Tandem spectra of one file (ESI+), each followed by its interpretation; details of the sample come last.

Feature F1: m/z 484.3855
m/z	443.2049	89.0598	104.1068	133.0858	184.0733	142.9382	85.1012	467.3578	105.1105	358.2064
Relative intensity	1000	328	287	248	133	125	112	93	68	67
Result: Tentative composition C24H54NO8+. A better scan would help confirm this. It comes off at 5.0 min.

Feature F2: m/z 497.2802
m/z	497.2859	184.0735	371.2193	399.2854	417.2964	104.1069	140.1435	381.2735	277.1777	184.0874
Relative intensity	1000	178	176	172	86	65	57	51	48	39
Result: By mass alone: 140.1435 C9H18N+, 104.1069 C5H14NO+. It comes off at 5.0 min.

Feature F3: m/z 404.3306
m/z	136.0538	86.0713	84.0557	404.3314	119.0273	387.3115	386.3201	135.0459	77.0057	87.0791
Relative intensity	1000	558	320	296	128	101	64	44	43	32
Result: By mass alone: 86.0713 C3H8N3+, 84.0557 C3H6N3+. Ranked ion formulas (unconfirmed): C21H46N3O2S+ (87% of fragment height). It comes off at 5.0 min.

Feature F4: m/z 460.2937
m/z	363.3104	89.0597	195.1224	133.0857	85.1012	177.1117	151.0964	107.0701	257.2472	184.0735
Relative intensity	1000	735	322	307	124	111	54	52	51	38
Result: Likely CCCCCCCCCCCCOCCOCCOCCOCCOS(=O)(=O)O or a close isomer (C20H42O8S, [M+NH4]+). Class: Organic sulfuric acids and derivatives. It comes off at 5.1 min.
Peaks:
85.1012: C6H13+
89.0597: C4H9O2+
107.0701: C4H11O3+
133.0857: C6H13O3+
151.0964: C6H15O4+
177.1117: C8H17O4+
195.1224: C8H19O5+
257.2472: C16H33O2+
363.3104: C20H43O5+ loss of H3NO3S
Chance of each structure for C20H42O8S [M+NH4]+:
CCCCCCCCCCCCOCCOCCOCCOCCOS(=O)(=O)O, p=0.75
not listed, p=0.25

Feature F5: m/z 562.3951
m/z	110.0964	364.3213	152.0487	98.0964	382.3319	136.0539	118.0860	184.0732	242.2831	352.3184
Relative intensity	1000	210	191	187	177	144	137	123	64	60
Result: Losses from the precursor: C6H12O6 to 382.3319. By mass alone: 118.0860 C5H12NO2+, 110.0964 C7H12N+, 98.0964 C6H12N+. It comes off at 5.1 min.

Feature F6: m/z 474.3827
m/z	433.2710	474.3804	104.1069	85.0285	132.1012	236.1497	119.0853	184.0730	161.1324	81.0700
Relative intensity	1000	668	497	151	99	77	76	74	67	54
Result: By mass alone: 161.1324 C12H17+, 119.0853 C9H11+, 104.1069 C5H14NO+, 85.0285 C4H5O2+, 81.0700 C6H9+. It comes off at 5.1 min.

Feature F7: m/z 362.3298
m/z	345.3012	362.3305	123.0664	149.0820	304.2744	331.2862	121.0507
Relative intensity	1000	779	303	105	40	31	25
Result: By mass alone: 149.0820 C7H9N4+, 123.0664 C5H7N4+. It comes off at 5.1 min.

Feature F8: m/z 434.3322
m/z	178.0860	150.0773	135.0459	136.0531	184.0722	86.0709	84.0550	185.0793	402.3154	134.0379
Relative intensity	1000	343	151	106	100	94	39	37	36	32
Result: By mass alone: 150.0773 C6H8N5+, 86.0709 C3H8N3+. It comes off at 5.1 min.

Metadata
Sample origin: Tunicata
Acquired on: 6545 Q-TOF LC/MS
Preparation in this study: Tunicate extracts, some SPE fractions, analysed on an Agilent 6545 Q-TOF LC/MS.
Material: tunicate
Method: Agilent 6545 Q-TOF LC/MS
Study: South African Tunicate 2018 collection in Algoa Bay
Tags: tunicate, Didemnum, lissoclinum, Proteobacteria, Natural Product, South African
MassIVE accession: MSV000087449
